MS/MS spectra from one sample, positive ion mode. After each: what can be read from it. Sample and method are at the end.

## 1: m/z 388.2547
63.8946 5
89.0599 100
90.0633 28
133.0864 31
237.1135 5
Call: Likely Octaethylene glycol, OCCOCCOCCOCCOCCOCCOCCOCCO (C16H34O9, [M+NH4]+). It comes off at 229 s.
Peaks: 133.0864: C6H13O3+ (piece *CCOCCOCCO) | 89.0599: C4H9O2+ (piece *CCOCCO)
Possible structures for C16H34O9 [M+NH4]+ (probability): Octaethylene glycol, OCCOCCOCCOCCOCCOCCOCCOCCO: 0.83 | none of these: 0.17

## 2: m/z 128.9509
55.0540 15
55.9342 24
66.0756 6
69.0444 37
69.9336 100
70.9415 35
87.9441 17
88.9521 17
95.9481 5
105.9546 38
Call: Likely inorganic or metal-containing ion. It comes off at 239 s.

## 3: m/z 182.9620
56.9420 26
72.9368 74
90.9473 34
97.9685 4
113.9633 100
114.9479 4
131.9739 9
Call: Likely inorganic or metal-containing ion. It comes off at 241 s.

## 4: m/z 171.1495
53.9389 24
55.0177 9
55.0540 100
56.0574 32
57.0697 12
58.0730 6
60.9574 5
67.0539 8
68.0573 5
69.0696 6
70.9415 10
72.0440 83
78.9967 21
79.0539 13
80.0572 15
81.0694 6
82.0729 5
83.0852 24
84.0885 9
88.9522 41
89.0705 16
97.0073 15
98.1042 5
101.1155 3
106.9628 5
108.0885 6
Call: Ion C9H19N2O+, likely [M+H]+ of C9H18N2O; structure open. It comes off at 255 s.
Peaks: 89.0705: C3H9N2O+ | 83.0852: C6H11+ | 81.0694: C6H9+ | 79.0539: C6H7+ | 72.0440: C3H6NO+ | 69.0696: C5H9+ | 67.0539: C5H7+ | 57.0697: C4H9+ | 55.0540: C4H7+ | 55.0177: C3H3O+
Possible structures for C9H18N2O [M+H]+ (probability): 3-Cyclohexyl-1,1-dimethylurea, CN(C)C(=O)NC1CCCCC1: 0.19 | none of these: 0.81

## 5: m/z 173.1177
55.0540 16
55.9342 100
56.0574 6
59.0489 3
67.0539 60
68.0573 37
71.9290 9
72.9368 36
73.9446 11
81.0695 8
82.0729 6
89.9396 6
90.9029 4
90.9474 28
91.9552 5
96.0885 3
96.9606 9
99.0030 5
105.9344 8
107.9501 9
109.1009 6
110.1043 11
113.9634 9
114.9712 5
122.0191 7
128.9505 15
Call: Ion C9H17O3+, likely [M+H]+ of C9H16O3; structure open. Much of the strong signal is not assigned to this ion. It comes off at 274 s.

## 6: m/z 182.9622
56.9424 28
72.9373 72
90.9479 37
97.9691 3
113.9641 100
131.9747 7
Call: Likely inorganic or metal-containing ion. It comes off at 301 s.

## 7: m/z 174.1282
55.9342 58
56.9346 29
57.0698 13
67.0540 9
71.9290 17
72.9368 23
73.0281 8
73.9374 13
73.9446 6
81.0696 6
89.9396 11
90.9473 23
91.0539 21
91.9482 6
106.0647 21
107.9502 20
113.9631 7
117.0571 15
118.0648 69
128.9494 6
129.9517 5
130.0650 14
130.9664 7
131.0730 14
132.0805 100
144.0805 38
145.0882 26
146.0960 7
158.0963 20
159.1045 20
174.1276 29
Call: Ion C12H16N+, likely [M+H]+ of C12H15N; structure open. It comes off at 306 s.
Peaks: 174.1276: C12H16N+ (precursor) | 159.1045: C11H13N+• | 158.0963: C11H12N+ | 146.0960: C10H12N+ | 145.0882: C10H11N+• | 144.0805: C10H10N+ | 132.0805: C9H10N+ | 131.0730: C9H9N+• | 130.0650: C9H8N+ | 118.0648: C8H8N+ | 117.0571: C8H7N+• | 106.0647: C7H8N+ | 91.0539: C7H7+ | 81.0696: C6H9+ | 67.0540: C5H7+ | 57.0698: C4H9+
Possible structures for C12H15N [M+H]+ (probability): 2,2,4-Trimethyl-1,2-dihydroquinoline, CC1=CC(C)(C)Nc2ccccc21: 0.46 | 2,2,3-trimethyl-1H-quinoline, CC1=Cc2ccccc2NC1(C)C: 0.06 | none of these: 0.48

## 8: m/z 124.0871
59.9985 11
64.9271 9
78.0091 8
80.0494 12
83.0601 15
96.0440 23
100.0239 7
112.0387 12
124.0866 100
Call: Ion formula probably C6H10N3+. It comes off at 319 s.

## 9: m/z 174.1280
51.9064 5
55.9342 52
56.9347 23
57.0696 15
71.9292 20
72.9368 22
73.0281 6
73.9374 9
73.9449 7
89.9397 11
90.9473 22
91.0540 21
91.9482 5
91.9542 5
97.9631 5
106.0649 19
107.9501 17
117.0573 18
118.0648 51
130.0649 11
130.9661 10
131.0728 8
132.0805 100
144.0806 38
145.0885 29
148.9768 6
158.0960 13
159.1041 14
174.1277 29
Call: Ion C12H16N+, likely [M+H]+ of C12H15N; structure open. It comes off at 330 s.
Peaks: 174.1277: C12H16N+ (precursor) | 159.1041: C11H13N+• | 158.0960: C11H12N+ | 145.0885: C10H11N+• | 144.0806: C10H10N+ | 132.0805: C9H10N+ | 130.0649: C9H8N+ | 118.0648: C8H8N+ | 117.0573: C8H7N+• | 106.0649: C7H8N+ | 91.0540: C7H7+ | 57.0696: C4H9+
Possible structures for C12H15N [M+H]+ (probability): 2,2,4-Trimethyl-1,2-dihydroquinoline, CC1=CC(C)(C)Nc2ccccc21: 0.46 | 2,2,3-trimethyl-1H-quinoline, CC1=Cc2ccccc2NC1(C)C: 0.06 | none of these: 0.48

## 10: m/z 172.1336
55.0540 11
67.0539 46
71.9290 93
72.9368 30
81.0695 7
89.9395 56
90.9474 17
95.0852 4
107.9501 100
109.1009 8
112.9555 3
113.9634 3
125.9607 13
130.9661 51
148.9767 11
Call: The ion is C9H18NO2+. This scan alone may not settle the call. Much of the strong signal is not assigned to this ion. It comes off at 344 s.

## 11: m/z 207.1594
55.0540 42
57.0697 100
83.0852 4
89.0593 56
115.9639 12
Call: Likely Triethylene glycol monobutyl ether, CCCCOCCOCCOCCO (C10H22O4, [M+H]+). Likely class: Organooxygen compounds. It comes off at 350 s.
Peaks: 89.0593: C4H9O2+ (piece *CCOCCO) | 83.0852: C6H11+ | 57.0697: C4H9+ (piece *CCCC) | 55.0540: C4H7+
Possible structures for C10H22O4 [M+H]+ (probability): Triethylene glycol monobutyl ether, CCCCOCCOCCOCCO: 0.76 | none of these: 0.24

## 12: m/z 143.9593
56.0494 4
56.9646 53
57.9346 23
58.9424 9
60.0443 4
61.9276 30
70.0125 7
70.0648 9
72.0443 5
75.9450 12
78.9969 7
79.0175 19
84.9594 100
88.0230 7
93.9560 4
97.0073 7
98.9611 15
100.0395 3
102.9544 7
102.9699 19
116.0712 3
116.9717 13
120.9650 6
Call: Likely inorganic or metal-containing ion. It comes off at 357 s.

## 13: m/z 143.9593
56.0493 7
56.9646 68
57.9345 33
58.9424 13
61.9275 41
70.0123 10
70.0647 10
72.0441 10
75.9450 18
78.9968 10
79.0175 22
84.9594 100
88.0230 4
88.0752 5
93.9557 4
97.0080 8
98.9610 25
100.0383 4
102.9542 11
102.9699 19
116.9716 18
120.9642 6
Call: Likely inorganic or metal-containing ion. It comes off at 378 s.

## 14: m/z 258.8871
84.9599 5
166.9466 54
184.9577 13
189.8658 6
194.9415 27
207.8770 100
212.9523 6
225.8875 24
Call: Likely inorganic or metal-containing ion. It comes off at 389 s.

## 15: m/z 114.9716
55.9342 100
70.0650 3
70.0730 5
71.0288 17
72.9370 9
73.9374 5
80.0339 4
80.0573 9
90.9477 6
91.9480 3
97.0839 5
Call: Likely iron adduct ion: FeC2H5NO+. It comes off at 392 s.

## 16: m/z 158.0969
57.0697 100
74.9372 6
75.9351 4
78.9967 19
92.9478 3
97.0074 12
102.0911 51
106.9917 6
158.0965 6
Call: Ion formula probably C11H12N+. It comes off at 510 s.

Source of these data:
Run type: blank
Method: Orbitrap ID-X, LC-MS/MS
Data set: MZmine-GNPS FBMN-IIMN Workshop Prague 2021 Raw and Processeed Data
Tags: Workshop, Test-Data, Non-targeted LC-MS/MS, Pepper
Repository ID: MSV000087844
